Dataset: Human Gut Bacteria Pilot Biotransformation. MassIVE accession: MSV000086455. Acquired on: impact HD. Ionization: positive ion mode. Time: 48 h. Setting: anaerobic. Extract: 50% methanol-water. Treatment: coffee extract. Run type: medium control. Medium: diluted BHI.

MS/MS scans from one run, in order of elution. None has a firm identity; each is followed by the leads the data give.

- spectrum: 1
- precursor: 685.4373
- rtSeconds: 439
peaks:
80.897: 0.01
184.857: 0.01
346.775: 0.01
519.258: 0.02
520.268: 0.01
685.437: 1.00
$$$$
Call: Tentative composition C42H63NaO4P+. Another ion of the same compound would help confirm this.

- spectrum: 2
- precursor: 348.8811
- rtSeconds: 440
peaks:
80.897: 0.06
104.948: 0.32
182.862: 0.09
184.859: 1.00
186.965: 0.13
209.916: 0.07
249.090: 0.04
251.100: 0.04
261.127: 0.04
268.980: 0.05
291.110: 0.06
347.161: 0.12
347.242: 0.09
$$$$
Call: Likely inorganic or metal-containing ion. (p = 0.80)

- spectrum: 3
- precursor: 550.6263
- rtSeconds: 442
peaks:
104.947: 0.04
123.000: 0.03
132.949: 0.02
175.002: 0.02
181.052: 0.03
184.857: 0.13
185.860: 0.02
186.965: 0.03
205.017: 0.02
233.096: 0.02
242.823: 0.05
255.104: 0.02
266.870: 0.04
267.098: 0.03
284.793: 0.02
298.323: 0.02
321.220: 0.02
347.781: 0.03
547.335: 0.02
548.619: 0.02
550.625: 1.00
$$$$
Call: Likely inorganic or metal-containing ion. This scan alone may not settle the call. (p = 0.76)

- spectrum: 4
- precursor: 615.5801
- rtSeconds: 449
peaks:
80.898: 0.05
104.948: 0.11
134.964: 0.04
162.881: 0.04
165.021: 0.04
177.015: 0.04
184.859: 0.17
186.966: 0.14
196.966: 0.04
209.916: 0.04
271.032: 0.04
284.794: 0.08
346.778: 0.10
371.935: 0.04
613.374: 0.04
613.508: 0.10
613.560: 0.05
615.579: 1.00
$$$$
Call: Likely inorganic or metal-containing ion. (p = 0.65)

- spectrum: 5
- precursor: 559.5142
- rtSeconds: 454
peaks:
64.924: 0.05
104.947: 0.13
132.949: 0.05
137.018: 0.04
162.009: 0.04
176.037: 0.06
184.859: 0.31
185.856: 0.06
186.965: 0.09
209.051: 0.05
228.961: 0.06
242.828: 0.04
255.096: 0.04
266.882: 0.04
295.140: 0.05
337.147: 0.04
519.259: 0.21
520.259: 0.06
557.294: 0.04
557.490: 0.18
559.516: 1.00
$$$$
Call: Likely inorganic or metal-containing ion. This scan alone may not settle the call. (p = 0.78)

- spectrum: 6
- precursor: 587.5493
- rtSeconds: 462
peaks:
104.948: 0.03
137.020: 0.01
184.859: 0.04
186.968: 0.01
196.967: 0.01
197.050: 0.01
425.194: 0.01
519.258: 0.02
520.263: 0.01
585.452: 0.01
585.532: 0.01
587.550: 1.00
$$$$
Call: Likely inorganic or metal-containing ion. (p = 0.80)

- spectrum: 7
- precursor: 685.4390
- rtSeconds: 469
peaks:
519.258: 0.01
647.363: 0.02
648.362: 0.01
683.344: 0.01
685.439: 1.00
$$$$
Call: Tentative composition C42H63NaO4P+. Another ion of the same compound would help confirm this.

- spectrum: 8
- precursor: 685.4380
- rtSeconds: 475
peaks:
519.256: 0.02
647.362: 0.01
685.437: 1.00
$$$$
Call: Tentative composition C42H63NaO4P+. Another ion of the same compound would help confirm this.
